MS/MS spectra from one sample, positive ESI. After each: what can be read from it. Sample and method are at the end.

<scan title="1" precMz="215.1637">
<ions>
  <Peak mz="81.075" intensity="29"/>
  <Peak mz="83.073" intensity="42"/>
  <Peak mz="94.068" intensity="71"/>
  <Peak mz="95.086" intensity="198" ion="C7H11+"/>
  <Peak mz="96.086" intensity="44"/>
  <Peak mz="97.058" intensity="40"/>
  <Peak mz="97.094" intensity="32"/>
  <Peak mz="109.048" intensity="32"/>
  <Peak mz="109.097" intensity="71"/>
  <Peak mz="113.015" intensity="31"/>
  <Peak mz="114.104" intensity="44"/>
  <Peak mz="119.082" intensity="72"/>
  <Peak mz="133.099" intensity="32"/>
  <Peak mz="135.113" intensity="51"/>
  <Peak mz="137.132" intensity="86" ion="C10H17+ (loss of C2H6O3)"/>
  <Peak mz="150.138" intensity="56"/>
  <Peak mz="161.132" intensity="270" ion="C12H17+ (loss of 3 H2O)"/>
  <Peak mz="162.109" intensity="35"/>
  <Peak mz="162.138" intensity="50"/>
  <Peak mz="179.121" intensity="62"/>
  <Peak mz="179.145" intensity="303" ion="C12H19O+ (loss of 2 H2O)"/>
  <Peak mz="180.143" intensity="43"/>
  <Peak mz="196.145" intensity="30"/>
  <Peak mz="196.940" intensity="37"/>
  <Peak mz="197.062" intensity="30"/>
  <Peak mz="197.153" intensity="999" ion="C12H21O2+ (loss of H2O)"/>
  <Peak mz="198.123" intensity="42"/>
  <Peak mz="198.157" intensity="176"/>
</ions>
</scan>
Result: C12H23O3+; most likely C12H22O3 as [M+H]+. No structure assigned. This scan alone may not settle the call. Estimated probability 0.75. tR 310 s.

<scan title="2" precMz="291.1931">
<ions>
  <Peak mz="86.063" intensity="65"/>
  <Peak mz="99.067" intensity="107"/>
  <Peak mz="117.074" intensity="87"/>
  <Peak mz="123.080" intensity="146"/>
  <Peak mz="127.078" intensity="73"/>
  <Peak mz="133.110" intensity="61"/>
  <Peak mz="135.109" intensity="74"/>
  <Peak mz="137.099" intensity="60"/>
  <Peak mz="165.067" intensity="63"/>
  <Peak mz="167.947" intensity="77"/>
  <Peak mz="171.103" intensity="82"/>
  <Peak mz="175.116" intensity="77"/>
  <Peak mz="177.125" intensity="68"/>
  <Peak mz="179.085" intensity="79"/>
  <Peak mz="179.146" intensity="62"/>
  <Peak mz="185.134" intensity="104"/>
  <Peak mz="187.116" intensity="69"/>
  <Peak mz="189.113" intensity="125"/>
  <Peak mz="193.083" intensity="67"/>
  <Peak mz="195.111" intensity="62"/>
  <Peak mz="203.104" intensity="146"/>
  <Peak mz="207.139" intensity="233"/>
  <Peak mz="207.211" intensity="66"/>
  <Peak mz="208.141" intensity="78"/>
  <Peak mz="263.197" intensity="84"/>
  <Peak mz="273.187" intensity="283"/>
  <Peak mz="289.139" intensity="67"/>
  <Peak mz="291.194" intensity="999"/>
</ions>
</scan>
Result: Ion formula C18H27O3+; adduct and structure open. This scan alone may not settle the call. tR 315 s.

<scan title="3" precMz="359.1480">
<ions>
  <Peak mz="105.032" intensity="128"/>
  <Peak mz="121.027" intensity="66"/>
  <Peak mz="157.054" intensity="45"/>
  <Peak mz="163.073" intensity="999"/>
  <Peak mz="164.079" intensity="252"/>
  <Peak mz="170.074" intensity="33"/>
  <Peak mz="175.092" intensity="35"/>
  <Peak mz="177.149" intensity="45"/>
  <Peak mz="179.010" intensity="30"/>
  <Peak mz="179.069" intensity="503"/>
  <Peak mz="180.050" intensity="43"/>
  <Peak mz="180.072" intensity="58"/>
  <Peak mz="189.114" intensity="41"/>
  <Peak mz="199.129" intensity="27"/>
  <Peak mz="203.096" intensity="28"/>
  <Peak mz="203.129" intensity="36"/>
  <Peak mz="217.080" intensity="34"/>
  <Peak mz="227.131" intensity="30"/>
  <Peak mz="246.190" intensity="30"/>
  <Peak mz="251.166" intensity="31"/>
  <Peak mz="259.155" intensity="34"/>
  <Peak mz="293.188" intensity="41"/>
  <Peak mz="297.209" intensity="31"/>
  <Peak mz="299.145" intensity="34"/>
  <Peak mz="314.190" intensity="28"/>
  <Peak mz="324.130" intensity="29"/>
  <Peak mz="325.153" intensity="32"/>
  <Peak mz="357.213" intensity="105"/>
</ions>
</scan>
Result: Ion formula C20H23O6+; adduct and structure open. This scan alone may not settle the call. Some main peaks are unassigned, so the spectrum may be mixed. tR 318 s.

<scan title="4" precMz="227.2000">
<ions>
  <Peak mz="85.098" intensity="100"/>
  <Peak mz="93.067" intensity="67"/>
  <Peak mz="95.089" intensity="149"/>
  <Peak mz="97.065" intensity="197" ion="C6H9O+"/>
  <Peak mz="97.103" intensity="112"/>
  <Peak mz="101.058" intensity="127"/>
  <Peak mz="107.088" intensity="171"/>
  <Peak mz="111.081" intensity="159" ion="C7H11O+"/>
  <Peak mz="115.079" intensity="98"/>
  <Peak mz="121.049" intensity="71"/>
  <Peak mz="121.102" intensity="70" ion="C9H13+"/>
  <Peak mz="122.103" intensity="68"/>
  <Peak mz="125.100" intensity="117"/>
  <Peak mz="135.120" intensity="143"/>
  <Peak mz="137.120" intensity="71"/>
  <Peak mz="139.109" intensity="112"/>
  <Peak mz="149.109" intensity="69"/>
  <Peak mz="153.126" intensity="81" ion="C10H17O+ (loss of C4H10O)"/>
  <Peak mz="157.123" intensity="100" ion="C9H17O2+ (loss of C5H10)"/>
  <Peak mz="171.140" intensity="202"/>
  <Peak mz="191.178" intensity="958" ion="C14H23+ (loss of 2 H2O)"/>
  <Peak mz="192.178" intensity="137"/>
  <Peak mz="209.188" intensity="999" ion="C14H25O+ (loss of H2O)"/>
  <Peak mz="210.197" intensity="78"/>
  <Peak mz="211.167" intensity="101"/>
  <Peak mz="211.195" intensity="71"/>
  <Peak mz="213.148" intensity="69"/>
  <Peak mz="227.200" intensity="682" ion="C14H27O2+ precursor"/>
</ions>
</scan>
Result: C14H27O2+; most likely C14H26O2 as [M+H]+. No structure assigned. This scan alone may not settle the call. Estimated probability 0.83. tR 319 s.
Ranked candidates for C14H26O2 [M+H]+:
delta-Tetradecalactone, CCCCCCCCCC1CCCC(=O)O1 (17%)
something else (83%)

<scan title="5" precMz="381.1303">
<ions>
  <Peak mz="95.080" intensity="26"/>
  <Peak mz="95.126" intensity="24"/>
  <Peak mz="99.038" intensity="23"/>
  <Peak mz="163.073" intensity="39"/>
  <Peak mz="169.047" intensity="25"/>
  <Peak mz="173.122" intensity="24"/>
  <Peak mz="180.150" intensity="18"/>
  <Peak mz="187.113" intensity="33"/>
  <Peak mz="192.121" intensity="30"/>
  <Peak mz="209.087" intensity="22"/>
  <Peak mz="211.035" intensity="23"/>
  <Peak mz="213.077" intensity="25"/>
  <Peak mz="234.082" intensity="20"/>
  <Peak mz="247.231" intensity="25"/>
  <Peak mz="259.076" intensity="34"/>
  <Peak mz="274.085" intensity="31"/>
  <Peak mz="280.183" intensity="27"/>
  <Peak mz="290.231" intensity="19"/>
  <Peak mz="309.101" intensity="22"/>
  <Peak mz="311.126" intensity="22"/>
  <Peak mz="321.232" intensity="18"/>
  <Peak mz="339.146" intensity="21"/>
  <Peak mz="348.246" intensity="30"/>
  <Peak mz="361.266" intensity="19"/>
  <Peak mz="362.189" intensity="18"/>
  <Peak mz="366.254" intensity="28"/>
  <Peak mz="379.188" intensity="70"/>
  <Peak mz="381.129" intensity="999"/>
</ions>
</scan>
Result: Ion formula C20H22NaO6+; adduct and structure open. Another ion of the same compound would help confirm this. tR 317 s.

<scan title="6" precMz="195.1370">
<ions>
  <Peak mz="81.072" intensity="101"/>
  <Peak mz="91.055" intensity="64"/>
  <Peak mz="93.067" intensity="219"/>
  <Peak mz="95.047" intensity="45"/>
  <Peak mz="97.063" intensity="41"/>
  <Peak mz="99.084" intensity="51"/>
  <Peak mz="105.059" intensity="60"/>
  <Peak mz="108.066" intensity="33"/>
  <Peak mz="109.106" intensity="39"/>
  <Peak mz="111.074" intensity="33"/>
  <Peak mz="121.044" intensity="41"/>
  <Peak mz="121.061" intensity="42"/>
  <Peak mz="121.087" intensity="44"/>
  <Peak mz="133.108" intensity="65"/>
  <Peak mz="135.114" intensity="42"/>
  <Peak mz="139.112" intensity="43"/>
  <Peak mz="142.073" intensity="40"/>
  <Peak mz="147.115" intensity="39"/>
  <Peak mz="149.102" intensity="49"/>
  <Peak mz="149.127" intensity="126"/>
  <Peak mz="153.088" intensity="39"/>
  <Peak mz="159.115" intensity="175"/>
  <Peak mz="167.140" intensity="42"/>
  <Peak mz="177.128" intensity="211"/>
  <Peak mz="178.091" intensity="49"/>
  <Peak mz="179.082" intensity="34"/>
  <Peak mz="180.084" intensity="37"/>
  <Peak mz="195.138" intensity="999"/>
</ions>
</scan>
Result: Best ion formula, uncertain: C12H19O2+. tR 320 s.

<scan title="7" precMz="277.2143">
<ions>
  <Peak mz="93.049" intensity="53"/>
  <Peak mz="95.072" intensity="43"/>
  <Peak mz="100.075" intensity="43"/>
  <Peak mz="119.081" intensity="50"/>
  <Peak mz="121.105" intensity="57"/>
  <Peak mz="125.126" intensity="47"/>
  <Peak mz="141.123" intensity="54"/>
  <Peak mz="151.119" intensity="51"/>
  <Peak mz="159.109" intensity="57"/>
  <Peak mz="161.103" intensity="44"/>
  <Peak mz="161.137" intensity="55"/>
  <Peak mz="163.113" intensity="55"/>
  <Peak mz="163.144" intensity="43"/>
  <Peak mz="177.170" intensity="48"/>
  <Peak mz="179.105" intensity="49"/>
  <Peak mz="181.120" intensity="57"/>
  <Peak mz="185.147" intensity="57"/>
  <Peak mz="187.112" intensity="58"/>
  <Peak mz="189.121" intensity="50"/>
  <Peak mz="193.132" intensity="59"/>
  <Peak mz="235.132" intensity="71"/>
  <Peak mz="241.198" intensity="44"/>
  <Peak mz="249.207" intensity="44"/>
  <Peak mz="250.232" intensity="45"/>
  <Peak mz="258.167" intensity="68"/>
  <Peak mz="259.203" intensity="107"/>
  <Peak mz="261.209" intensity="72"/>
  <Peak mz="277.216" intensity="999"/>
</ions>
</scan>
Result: Best ion formula, uncertain: C18H29O2+. tR 318 s.

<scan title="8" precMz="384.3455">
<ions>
  <Peak mz="84.086" intensity="14"/>
  <Peak mz="95.084" intensity="19" ion="C7H11+"/>
  <Peak mz="97.096" intensity="19"/>
  <Peak mz="102.060" intensity="15"/>
  <Peak mz="106.055" intensity="15"/>
  <Peak mz="111.048" intensity="13"/>
  <Peak mz="113.094" intensity="20"/>
  <Peak mz="130.088" intensity="18" ion="C6H12NO2+"/>
  <Peak mz="130.122" intensity="286" ion="C7H16NO+"/>
  <Peak mz="131.118" intensity="24"/>
  <Peak mz="132.122" intensity="11"/>
  <Peak mz="139.116" intensity="14"/>
  <Peak mz="163.148" intensity="18" ion="C12H19+"/>
  <Peak mz="177.163" intensity="16" ion="C13H21+"/>
  <Peak mz="181.164" intensity="13"/>
  <Peak mz="205.087" intensity="12"/>
  <Peak mz="243.048" intensity="12"/>
  <Peak mz="256.100" intensity="12"/>
  <Peak mz="279.234" intensity="15"/>
  <Peak mz="323.120" intensity="14"/>
  <Peak mz="350.222" intensity="13"/>
  <Peak mz="364.263" intensity="19"/>
  <Peak mz="365.261" intensity="19"/>
  <Peak mz="366.344" intensity="14"/>
  <Peak mz="367.237" intensity="17"/>
  <Peak mz="382.130" intensity="30"/>
  <Peak mz="382.230" intensity="14"/>
  <Peak mz="384.347" intensity="999" ion="C23H46NO3+ precursor"/>
</ions>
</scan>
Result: Best ion formula, uncertain: C23H46NO3+. Estimated probability 0.87. tR 313 s.
Ranked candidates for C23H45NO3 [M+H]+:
Serinolamide A, CCCCCCCCCCCCCC=CCCC(=O)N(C)C(CO)COC (7%)
2-ethyl-N-[7-(7-methyl-6-oxooctoxy)heptyl]pentanamide, CCCC(CC)C(=O)NCCCCCCCOCCCCCC(=O)C(C)C (6%)
2-methyl-N-[7-(7-methyl-6-oxooctoxy)heptyl]hexanamide, CCCCC(C)C(=O)NCCCCCCCOCCCCCC(=O)C(C)C (5%)
something else (82%)

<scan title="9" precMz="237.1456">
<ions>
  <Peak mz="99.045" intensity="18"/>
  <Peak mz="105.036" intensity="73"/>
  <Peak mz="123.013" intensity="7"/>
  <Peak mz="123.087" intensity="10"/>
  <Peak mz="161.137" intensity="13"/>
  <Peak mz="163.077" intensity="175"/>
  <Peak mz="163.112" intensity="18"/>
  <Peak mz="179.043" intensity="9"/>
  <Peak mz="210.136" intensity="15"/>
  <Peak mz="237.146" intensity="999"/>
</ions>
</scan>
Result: Ion formula C12H22NaO3+; adduct and structure open. Another ion of the same compound would help confirm this. tR 310 s.

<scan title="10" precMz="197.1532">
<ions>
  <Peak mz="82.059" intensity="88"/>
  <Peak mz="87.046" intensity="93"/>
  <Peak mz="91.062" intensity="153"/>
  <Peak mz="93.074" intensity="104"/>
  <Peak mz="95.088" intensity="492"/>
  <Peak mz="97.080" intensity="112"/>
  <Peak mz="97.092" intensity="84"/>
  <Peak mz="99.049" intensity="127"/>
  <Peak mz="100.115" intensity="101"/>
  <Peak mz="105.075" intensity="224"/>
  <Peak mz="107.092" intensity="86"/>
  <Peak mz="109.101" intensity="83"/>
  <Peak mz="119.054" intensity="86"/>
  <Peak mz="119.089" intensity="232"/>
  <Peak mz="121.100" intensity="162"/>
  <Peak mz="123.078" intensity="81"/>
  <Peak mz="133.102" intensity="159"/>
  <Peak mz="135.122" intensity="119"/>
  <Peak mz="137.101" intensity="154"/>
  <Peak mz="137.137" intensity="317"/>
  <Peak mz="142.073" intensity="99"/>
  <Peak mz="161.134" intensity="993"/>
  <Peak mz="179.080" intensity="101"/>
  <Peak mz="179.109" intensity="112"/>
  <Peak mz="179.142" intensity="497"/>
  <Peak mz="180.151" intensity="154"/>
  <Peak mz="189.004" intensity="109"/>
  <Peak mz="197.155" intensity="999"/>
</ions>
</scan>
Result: C12H21O2+; most likely C12H20O2 as [M+H]+. No structure assigned. tR 310 s.

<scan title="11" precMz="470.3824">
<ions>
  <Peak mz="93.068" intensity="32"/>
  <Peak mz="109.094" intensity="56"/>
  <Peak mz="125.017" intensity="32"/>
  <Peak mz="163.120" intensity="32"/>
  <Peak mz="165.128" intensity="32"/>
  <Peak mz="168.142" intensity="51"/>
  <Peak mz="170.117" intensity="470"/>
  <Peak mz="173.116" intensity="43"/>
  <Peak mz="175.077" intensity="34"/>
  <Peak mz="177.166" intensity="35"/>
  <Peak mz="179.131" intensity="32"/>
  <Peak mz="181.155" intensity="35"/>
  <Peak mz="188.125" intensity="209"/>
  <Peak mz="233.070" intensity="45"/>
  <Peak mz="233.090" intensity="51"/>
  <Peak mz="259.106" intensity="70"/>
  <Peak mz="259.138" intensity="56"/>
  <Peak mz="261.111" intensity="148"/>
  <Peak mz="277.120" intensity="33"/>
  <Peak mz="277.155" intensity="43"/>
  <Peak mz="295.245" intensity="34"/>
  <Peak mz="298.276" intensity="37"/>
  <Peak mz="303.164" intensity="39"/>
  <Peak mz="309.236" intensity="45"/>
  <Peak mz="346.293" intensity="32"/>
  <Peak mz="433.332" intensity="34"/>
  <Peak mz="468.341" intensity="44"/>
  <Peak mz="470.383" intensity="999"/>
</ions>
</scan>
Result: Best ion formula, uncertain: C27H52NO5+. tR 310 s.

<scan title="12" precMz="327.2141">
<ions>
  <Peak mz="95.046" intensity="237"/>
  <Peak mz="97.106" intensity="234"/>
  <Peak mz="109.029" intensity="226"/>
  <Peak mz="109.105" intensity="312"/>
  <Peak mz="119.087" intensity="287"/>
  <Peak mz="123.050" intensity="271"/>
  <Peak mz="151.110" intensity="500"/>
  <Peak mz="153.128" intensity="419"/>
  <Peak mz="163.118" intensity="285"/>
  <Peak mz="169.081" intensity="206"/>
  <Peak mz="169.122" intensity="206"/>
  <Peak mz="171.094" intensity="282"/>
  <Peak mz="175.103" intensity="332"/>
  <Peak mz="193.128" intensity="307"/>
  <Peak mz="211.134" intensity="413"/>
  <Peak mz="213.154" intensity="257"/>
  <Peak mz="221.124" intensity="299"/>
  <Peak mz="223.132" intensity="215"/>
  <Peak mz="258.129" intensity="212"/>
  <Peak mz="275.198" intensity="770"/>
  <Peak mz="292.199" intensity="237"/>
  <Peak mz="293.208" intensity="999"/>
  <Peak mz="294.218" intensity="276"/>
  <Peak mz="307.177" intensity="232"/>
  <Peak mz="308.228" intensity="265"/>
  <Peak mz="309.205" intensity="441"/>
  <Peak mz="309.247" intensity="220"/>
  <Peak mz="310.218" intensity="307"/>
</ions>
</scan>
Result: Best ion formula, uncertain: C18H31O5+. This scan alone may not settle the call. Some main peaks are unassigned, so the spectrum may be mixed. tR 309 s.

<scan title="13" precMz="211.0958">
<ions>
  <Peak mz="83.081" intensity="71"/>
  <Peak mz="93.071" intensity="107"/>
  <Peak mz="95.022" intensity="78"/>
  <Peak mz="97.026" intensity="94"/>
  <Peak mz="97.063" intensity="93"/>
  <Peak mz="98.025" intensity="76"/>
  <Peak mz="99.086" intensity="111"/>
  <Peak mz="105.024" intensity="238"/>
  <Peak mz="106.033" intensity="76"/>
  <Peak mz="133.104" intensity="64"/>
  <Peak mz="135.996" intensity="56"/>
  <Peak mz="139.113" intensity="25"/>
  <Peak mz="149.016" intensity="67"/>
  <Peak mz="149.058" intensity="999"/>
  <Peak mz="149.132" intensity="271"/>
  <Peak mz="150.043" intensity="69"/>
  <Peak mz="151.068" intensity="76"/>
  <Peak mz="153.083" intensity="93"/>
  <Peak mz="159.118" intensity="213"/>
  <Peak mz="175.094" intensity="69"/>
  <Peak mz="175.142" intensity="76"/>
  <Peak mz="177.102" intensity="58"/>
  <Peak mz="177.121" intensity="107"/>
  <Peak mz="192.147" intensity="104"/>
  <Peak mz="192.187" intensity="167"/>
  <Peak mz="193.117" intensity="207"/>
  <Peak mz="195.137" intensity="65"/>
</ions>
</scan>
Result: Best ion formula, uncertain: C11H15O4+. This scan alone may not settle the call. Some main peaks are unassigned, so the spectrum may be mixed. tR 319 s.

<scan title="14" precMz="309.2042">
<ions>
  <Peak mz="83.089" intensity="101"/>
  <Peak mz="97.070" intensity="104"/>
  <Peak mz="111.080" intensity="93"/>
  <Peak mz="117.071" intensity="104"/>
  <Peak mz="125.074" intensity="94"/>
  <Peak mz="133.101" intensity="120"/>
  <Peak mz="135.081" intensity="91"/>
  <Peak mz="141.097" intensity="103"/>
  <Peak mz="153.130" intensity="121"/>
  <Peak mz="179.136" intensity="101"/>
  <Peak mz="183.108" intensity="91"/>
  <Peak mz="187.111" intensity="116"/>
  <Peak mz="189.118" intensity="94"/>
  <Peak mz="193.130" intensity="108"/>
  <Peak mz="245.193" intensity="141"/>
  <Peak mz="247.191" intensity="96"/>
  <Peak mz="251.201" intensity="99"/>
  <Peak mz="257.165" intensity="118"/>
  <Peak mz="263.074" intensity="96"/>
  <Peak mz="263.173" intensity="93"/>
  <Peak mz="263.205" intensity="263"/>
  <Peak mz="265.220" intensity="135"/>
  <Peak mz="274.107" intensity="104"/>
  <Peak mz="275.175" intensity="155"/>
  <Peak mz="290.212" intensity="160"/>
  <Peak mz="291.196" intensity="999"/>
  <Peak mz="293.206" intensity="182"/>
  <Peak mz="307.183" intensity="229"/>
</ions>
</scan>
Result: Best ion formula, uncertain: C18H29O4+. This scan alone may not settle the call. Some main peaks are unassigned, so the spectrum may be mixed. tR 312 s.

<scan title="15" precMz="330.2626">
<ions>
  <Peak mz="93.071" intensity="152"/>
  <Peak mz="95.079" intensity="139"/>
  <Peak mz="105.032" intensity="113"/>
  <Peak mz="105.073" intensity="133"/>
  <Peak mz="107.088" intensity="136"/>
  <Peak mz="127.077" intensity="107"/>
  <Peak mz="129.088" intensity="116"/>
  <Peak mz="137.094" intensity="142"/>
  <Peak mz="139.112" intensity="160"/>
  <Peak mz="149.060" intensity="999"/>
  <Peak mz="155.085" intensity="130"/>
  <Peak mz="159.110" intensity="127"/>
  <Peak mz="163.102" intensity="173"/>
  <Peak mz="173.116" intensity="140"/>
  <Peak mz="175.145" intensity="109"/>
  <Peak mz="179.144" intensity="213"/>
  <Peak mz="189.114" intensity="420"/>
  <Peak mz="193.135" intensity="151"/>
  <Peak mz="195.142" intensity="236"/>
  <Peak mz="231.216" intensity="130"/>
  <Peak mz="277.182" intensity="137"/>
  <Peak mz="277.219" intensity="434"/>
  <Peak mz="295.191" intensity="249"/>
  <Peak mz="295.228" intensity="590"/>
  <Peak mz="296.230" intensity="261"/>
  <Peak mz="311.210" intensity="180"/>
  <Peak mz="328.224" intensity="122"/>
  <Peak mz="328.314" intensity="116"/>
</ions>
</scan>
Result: Best ion formula, uncertain: C18H36NO4+. Some main peaks are unassigned, so the spectrum may be mixed. tR 317 s.

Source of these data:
Species: Homo sapiens
Instrument: maXis
Run details: clinical group: deceased; treatment: decomposition of donor body outdoors; method: reverse phase C18, positive ESI, maXis II; extract: 80% methanol; material: skin swab
Project: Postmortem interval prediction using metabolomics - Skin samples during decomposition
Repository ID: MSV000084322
